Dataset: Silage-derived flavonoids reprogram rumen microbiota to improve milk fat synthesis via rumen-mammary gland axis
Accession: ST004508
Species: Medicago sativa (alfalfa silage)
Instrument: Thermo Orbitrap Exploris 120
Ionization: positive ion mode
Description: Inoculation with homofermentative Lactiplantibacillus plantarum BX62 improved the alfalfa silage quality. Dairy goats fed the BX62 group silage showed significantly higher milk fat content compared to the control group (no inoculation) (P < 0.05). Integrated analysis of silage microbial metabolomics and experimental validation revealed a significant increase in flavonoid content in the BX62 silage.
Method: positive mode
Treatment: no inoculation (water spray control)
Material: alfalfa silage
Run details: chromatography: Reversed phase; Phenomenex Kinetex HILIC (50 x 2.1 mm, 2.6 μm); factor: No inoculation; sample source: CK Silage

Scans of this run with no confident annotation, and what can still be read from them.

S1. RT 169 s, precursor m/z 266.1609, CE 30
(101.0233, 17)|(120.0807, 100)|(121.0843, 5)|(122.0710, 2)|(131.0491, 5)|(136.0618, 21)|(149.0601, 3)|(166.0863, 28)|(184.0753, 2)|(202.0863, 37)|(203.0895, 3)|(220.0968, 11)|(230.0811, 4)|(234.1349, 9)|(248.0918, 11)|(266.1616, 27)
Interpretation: Low-mass fragments fit 136.0618 C5H6N5+, 120.0807 C8H10N+. Often a marker: 136.0618 (protonated adenine), 120.0807 (phenylalanine immonium); isomers are possible. Formula candidates: C12H20N5O2+ (score 0.43, explains 58%). The spectrum may be mixed.

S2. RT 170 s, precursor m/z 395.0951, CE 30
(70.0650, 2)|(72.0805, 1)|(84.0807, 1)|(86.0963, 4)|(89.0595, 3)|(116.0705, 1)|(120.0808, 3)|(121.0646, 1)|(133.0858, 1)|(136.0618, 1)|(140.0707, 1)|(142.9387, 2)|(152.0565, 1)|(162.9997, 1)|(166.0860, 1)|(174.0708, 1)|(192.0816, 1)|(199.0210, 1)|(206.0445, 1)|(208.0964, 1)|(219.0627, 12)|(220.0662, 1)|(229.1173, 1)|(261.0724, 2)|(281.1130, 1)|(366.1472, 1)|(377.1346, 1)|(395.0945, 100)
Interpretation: Neutral losses: C6H8O6 to 219.0627. Low-mass fragments fit 140.0707 C7H10NO2+, 136.0618 C5H6N5+, 133.0858 C6H13O3+, 121.0646 C8H9O+, 120.0808 C8H10N+, 89.0595 C4H9O2+, 86.0963 C5H12N+, 84.0807 C5H10N+, 72.0805 C4H10N+, 70.0650 C4H8N+. Often a marker: 120.0808 (phenylalanine immonium), 89.0595 (polyethylene glycol unit), 86.0963 (leucine or isoleucine immonium); isomers are possible. Formula candidates: C15H19N6O3S2+ (score 0.40, explains 83%).

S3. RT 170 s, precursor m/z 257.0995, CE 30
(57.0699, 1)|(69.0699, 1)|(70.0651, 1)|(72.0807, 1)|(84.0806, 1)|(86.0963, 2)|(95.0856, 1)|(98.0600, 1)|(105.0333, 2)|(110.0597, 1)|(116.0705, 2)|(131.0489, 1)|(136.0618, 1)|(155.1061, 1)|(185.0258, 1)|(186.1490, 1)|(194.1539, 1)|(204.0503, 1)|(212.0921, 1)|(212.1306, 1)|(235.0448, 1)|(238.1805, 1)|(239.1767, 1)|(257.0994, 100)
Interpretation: Low-mass fragments fit 136.0618 C5H6N5+, 116.0705 C5H10NO2+, 110.0597 C6H8NO+, 98.0600 C5H8NO+, 95.0856 C7H11+, 86.0963 C5H12N+, 84.0806 C5H10N+, 72.0807 C4H10N+, 70.0651 C4H8N+, 69.0699 C5H9+, 57.0699 C4H9+. Often a marker: 136.0618 (protonated adenine), 86.0963 (leucine or isoleucine immonium), 84.0806 (lysine or pipecolate immonium); isomers are possible.
